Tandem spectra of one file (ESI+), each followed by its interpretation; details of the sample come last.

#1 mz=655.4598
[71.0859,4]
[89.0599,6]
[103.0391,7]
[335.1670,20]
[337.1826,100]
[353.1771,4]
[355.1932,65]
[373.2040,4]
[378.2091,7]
Low-mass fragments fit 103.0391 C4H7O3+, 89.0599 C4H9O2+. Retention 5.8 min.

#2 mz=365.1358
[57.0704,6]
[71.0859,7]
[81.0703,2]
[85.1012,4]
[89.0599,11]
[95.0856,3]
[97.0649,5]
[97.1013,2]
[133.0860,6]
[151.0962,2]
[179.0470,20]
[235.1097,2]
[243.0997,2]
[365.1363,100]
Best ion formula, uncertain: C20H22NaO5+. This spectrum alone may not be enough to confirm it. Retention 5.9 min.
Peak assignments: 57.0704 C4H9+; 71.0859 C5H11+; 81.0703 C6H9+; 85.1012 C6H13+; 95.0856 C7H11+; 97.0649 C6H9O+; 97.1013 C7H13+; 151.0962 C6H15O4+; 179.0470 C11H8NaO+ (loss of C9H14O4); 235.1097 C15H16NaO+ (loss of C5H6O4); 243.0997 C13H16NaO3+ (loss of C7H6O2); 365.1363 C20H22NaO5+ (precursor)

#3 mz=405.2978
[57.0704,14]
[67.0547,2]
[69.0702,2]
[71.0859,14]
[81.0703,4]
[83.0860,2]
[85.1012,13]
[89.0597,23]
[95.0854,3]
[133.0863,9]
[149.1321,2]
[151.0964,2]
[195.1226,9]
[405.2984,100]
Probably MG 20:2, C23H42O4, as [M+Na]+. Another ion of the same compound would help confirm this. Retention 6.4 min.
Peak assignments: 57.0704 C4H9+; 67.0547 C5H7+; 69.0702 C5H9+; 71.0859 C5H11+; 81.0703 C6H9+; 83.0860 C6H11+; 85.1012 C6H13+; 95.0854 C7H11+; 149.1321 C11H17+; 151.0964 C6H15O4+; 405.2984 C23H42NaO4+ (precursor)

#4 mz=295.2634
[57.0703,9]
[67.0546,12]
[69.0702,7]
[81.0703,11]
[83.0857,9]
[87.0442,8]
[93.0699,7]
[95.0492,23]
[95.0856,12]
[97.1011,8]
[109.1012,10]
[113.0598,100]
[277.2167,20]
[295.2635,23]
C19H35O2+; most likely C19H34O2 as [M+H]+. No structure assigned. Retention 6.6 min.
Peak assignments: 57.0703 C4H9+; 67.0546 C5H7+; 69.0702 C5H9+; 81.0703 C6H9+; 83.0857 C6H11+; 87.0442 C4H7O2+; 93.0699 C7H9+; 95.0492 C6H7O+; 95.0856 C7H11+; 97.1011 C7H13+ (loss of C12H22O2); 109.1012 C8H13+ (loss of C11H22O2); 113.0598 C6H9O2+ (loss of C13H26); 295.2635 C19H35O2+ (precursor)

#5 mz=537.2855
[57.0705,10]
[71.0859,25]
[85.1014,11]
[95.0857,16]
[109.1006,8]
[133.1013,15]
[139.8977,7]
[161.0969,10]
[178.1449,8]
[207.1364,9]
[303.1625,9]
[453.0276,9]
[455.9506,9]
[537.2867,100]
Low-mass fragments fit 133.1013 C10H13+, 95.0857 C7H11+, 85.1014 C6H13+, 71.0859 C5H11+. Retention 6.8 min.

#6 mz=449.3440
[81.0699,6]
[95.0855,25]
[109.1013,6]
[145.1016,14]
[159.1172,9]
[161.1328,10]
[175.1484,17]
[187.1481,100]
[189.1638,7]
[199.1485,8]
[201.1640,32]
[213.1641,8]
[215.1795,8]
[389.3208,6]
Low-mass fragments fit 161.1328 C12H17+, 159.1172 C12H15+, 145.1016 C11H13+, 109.1013 C8H13+, 95.0855 C7H11+, 81.0699 C6H9+. Retention 6.9 min.

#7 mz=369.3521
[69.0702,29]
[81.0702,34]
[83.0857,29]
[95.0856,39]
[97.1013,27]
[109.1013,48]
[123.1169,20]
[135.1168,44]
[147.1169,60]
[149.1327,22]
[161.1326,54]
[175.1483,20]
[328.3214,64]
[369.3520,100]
Composition C27H45+; not identified further. Class: Steroids and steroid derivatives. Retention 6.9 min.
Peak assignments: 69.0702 C5H9+; 81.0702 C6H9+; 83.0857 C6H11+; 95.0856 C7H11+; 97.1013 C7H13+; 109.1013 C8H13+; 123.1169 C9H15+; 135.1168 C10H15+; 147.1169 C11H15+; 149.1327 C11H17+; 161.1326 C12H17+; 175.1483 C13H19+ (loss of C14H26); 369.3520 C27H45+ (precursor)
Structure candidates, most likely first: Cholestan-3-One, CC(C)CCCC(C)C1CCC2C3CCC4CC(=O)CCC4(C)C3CCC12C as [M+H-H2O]+ (18%); 5-beta-cholestan-3-beta,6-beta-diol, CC(C)CCCC(C)C1CCC2C3CC(O)C4CC(O)CCC4(C)C3CCC12C as [M+H-2H2O]+ (7%); 5beta-cholestane-3alpha,7alpha-diol, CC(C)CCCC(C)C1CCC2C3C(O)CC4CC(O)CCC4(C)C3CCC12C as [M+H-2H2O]+ (6%); 5alpha-Hydroxycholesterol, CC(C)CCCC(C)C1CCC2C3CCC4(O)CC(O)CCC4(C)C3CCC12C as [M+H-2H2O]+ (6%); CC(C)CCCC(C)C1CCC2C3CCC4CC(O)CC(O)C4(C)C3CCC12C as [M+H-2H2O]+ (5%); something else (58%)

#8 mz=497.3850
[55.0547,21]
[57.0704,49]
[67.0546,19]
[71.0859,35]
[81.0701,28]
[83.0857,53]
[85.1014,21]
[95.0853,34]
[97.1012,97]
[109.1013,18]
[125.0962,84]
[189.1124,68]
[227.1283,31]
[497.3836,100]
Best ion formula, uncertain: C29H53O6+. Another ion of the same compound would help confirm this. Retention 7.0 min.
Peak assignments: 55.0547 C4H7+; 57.0704 C4H9+; 67.0546 C5H7+; 71.0859 C5H11+; 81.0701 C6H9+; 83.0857 C6H11+; 85.1014 C6H13+; 95.0853 C7H11+; 97.1012 C7H13+; 109.1013 C8H13+; 125.0962 C8H13O+; 189.1124 C9H17O4+; 227.1283 C12H19O4+; 497.3836 C29H53O6+ (precursor)

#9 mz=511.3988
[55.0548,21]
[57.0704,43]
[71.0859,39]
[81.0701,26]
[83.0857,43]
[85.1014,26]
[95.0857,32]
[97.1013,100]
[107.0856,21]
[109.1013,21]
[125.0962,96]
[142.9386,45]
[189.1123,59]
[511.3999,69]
Best ion formula, uncertain: C30H55O6+. Class: Glycerolipids. Retention 7.2 min.
Peak assignments: 55.0548 C4H7+; 57.0704 C4H9+; 71.0859 C5H11+; 81.0701 C6H9+; 83.0857 C6H11+; 85.1014 C6H13+; 95.0857 C7H11+; 97.1013 C7H13+; 107.0856 C8H11+; 109.1013 C8H13+; 125.0962 C8H13O+; 189.1123 C9H17O4+; 511.3999 C30H55O6+ (precursor)

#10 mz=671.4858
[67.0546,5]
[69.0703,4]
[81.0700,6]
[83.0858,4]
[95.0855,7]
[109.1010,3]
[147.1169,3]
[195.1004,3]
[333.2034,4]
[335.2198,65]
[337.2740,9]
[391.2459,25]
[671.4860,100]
Best ion formula, uncertain: C39H68NaO7+. This spectrum alone may not be enough to confirm it. Retention 7.4 min.
Peak assignments: 67.0546 C5H7+; 69.0703 C5H9+; 81.0700 C6H9+; 83.0858 C6H11+; 95.0855 C7H11+; 109.1010 C8H13+; 147.1169 C11H15+; 333.2034 C18H30NaO4+; 335.2198 C18H32NaO4+; 337.2740 C21H37O3+; 391.2459 C21H36NaO5+; 671.4860 C39H68NaO7+ (precursor)

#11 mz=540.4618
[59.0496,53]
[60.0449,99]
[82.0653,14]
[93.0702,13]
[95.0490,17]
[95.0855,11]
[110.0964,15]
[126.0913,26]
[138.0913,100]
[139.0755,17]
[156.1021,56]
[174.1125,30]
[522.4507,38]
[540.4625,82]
Best ion formula, uncertain: C32H62NO5+. This spectrum alone may not be enough to confirm it. Retention 7.4 min.
Peak assignments: 59.0496 C3H7O+; 60.0449 C2H6NO+; 82.0653 C5H8N+; 93.0702 C7H9+; 95.0490 C6H7O+; 95.0855 C7H11+; 110.0964 C7H12N+; 126.0913 C7H12NO+; 138.0913 C8H12NO+; 139.0755 C8H11O2+; 156.1021 C8H14NO2+; 174.1125 C8H16NO3+; 522.4507 C32H60NO4+ (loss of H2O); 540.4625 C32H62NO5+ (precursor)
Structure candidates for C32H61NO5 [M+H]+, most likely first: CC(C)CCCCCCCCCCCC(=O)OC(CCCCCCCCCC(C)C)CC(=O)NCC(=O)O (21%); 2-(8-pentadecanoyloxypentadecanoylamino)acetic acid, CCCCCCCCCCCCCCC(=O)OC(CCCCCCC)CCCCCCC(=O)NCC(=O)O (7%); something else (72%)

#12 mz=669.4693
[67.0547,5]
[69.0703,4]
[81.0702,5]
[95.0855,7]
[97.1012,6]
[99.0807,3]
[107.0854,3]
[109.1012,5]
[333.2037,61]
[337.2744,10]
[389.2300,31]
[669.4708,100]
Best ion formula, uncertain: C39H66NaO7+. This spectrum alone may not be enough to confirm it. Retention 7.4 min.
Peak assignments: 67.0547 C5H7+; 69.0703 C5H9+; 81.0702 C6H9+; 95.0855 C7H11+; 97.1012 C7H13+; 99.0807 C6H11O+; 107.0854 C8H11+; 109.1012 C8H13+; 333.2037 C18H30NaO4+; 337.2744 C21H37O3+; 389.2300 C21H34NaO5+; 669.4708 C39H66NaO7+ (precursor)

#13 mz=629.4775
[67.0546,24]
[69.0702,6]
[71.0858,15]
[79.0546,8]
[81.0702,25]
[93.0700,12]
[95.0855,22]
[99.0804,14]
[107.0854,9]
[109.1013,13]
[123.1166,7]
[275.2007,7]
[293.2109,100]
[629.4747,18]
Best ion formula, uncertain: C39H65O6+. Another ion of the same compound would help confirm this. Retention 7.4 min.
Peak assignments: 67.0546 C5H7+; 69.0702 C5H9+; 71.0858 C5H11+; 79.0546 C6H7+; 81.0702 C6H9+; 93.0700 C7H9+; 95.0855 C7H11+; 99.0804 C6H11O+; 107.0854 C8H11+; 109.1013 C8H13+; 123.1166 C9H15+; 275.2007 C18H27O2+; 293.2109 C18H29O3+; 629.4747 C39H65O6+ (precursor)

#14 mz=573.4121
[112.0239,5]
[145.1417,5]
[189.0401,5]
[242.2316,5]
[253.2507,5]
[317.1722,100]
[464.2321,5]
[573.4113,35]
Best ion formula, uncertain: C33H58NaO6+. Retention 7.5 min.
Peak assignments: 189.0401 C7H9O6+; 317.1722 C17H26NaO4+; 573.4113 C33H58NaO6+ (precursor)

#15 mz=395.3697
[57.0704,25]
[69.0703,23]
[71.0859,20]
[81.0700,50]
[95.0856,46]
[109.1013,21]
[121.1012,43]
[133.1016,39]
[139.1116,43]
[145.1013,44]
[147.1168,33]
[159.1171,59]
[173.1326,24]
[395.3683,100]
Low-mass fragments fit 173.1326 C13H17+, 159.1171 C12H15+, 147.1168 C11H15+, 145.1013 C11H13+, 139.1116 C9H15O+, 133.1016 C10H13+, 121.1012 C9H13+, 109.1013 C8H13+, 95.0856 C7H11+, 81.0700 C6H9+, 71.0859 C5H11+, 69.0703 C5H9+, 57.0704 C4H9+. Retention 7.5 min.

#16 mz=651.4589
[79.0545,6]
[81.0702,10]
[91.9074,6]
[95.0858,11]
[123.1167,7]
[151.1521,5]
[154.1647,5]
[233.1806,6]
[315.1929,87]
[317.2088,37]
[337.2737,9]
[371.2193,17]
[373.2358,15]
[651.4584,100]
Low-mass fragments fit 123.1167 C9H15+, 95.0858 C7H11+, 81.0702 C6H9+, 79.0545 C6H7+. Candidate ion formulas, none certain: C39H64NaO6+ 0.11. Retention 7.5 min.

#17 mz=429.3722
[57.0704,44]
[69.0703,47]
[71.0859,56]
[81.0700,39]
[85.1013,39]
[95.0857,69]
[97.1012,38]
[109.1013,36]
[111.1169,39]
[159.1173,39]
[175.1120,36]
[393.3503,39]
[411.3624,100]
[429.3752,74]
[M+H]+ of C29H48O2; a weak lead is CCC(CCC(C)C1CCC2C3C(=O)C=C4CC(O)CCC4(C)C3CCC12C)C(C)C or something close to it. Class: Steroids and steroid derivatives. Retention 7.6 min.
Peak assignments: 57.0704 C4H9+; 69.0703 C5H9+; 71.0859 C5H11+; 81.0700 C6H9+; 85.1013 C6H13+; 95.0857 C7H11+; 97.1012 C7H13+; 109.1013 C8H13+; 111.1169 C8H15+; 159.1173 C12H15+; 175.1120 C12H15O+; 411.3624 C29H47O+ (loss of H2O); 429.3752 C29H49O2+ (precursor)
Structure candidates for C29H48O2 [M+H]+, most likely first: CCC(CCC(C)C1CCC2C3C(=O)C=C4CC(O)CCC4(C)C3CCC12C)C(C)C (28%); Stigmastane-3,6-dione, CCC(CCC(C)C1CCC2C3CC(=O)C4CC(=O)CCC4(C)C3CCC12C)C(C)C (8%); CCC(CCC(C)C1CCC2C3C(C=O)=C4CC(O)CCC4(C)C3CCC12C)C(C)C (4%); CCC(CCC(C)C1CCC2C3C(=O)C(=O)C4CCCCC4(C)C3CCC12C)C(C)C (3%); something else (57%)

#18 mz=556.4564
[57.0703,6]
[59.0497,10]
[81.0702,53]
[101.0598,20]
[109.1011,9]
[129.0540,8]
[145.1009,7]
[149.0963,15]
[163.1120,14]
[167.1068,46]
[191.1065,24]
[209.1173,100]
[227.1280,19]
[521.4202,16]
C32H62NO6+; most likely C32H58O6 as [M+NH4]+. No structure assigned. Retention 7.6 min.
Peak assignments: 57.0703 C4H9+; 59.0497 C3H7O+; 81.0702 C6H9+; 101.0598 C5H9O2+; 109.1011 C8H13+; 129.0540 C6H9O3+; 145.1009 C11H13+; 149.0963 C10H13O+; 163.1120 C11H15O+; 167.1068 C10H15O2+; 191.1065 C12H15O2+; 209.1173 C12H17O3+; 227.1280 C12H19O4+; 521.4202 C32H57O5+ (loss of H2O + NH3)

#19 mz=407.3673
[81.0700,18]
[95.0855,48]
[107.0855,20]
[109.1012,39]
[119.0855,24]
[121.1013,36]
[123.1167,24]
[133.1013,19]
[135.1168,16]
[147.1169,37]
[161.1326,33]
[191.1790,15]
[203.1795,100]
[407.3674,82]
Best ion formula, uncertain: C30H47+. This spectrum alone may not be enough to confirm it. Retention 7.7 min.
Peak assignments: 81.0700 C6H9+; 95.0855 C7H11+; 107.0855 C8H11+; 109.1012 C8H13+; 119.0855 C9H11+; 121.1013 C9H13+; 123.1167 C9H15+; 133.1013 C10H13+; 135.1168 C10H15+; 147.1169 C11H15+; 161.1326 C12H17+; 191.1790 C14H23+; 203.1795 C15H23+; 407.3674 C30H47+ (precursor)

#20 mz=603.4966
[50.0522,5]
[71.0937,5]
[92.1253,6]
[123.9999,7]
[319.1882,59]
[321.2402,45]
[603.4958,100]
Best ion formula, uncertain: C36H68NaO5+. A better scan would help confirm this. Retention 8.0 min.
Peak assignments: 319.1882 C17H28NaO4+; 321.2402 C18H34NaO3+; 603.4958 C36H68NaO5+ (precursor)

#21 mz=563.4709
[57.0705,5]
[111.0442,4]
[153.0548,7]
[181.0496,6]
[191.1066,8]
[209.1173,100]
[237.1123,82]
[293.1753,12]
Low-mass fragments fit 153.0548 C8H9O3+. Candidate ion formulas, none certain: C32H67O5S+ 0.08. Retention 8.2 min.

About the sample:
Organism or sample type: Homo sapiens
Mass spectrometer: Q Exactive
Preparation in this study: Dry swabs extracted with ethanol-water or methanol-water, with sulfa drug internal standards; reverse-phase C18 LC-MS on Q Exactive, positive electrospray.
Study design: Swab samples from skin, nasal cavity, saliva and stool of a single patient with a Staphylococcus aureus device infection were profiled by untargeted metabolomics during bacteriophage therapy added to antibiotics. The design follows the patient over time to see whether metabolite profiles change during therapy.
This injection: treatment: bacteriophage therapy with antibiotics; clinical group: Staphylococcus aureus device infection; method: C18 reverse phase, positive ESI, Q Exactive; extract: ethanol-water (9:1); material: feces swab; time: day 13
Title: Bacteriophage
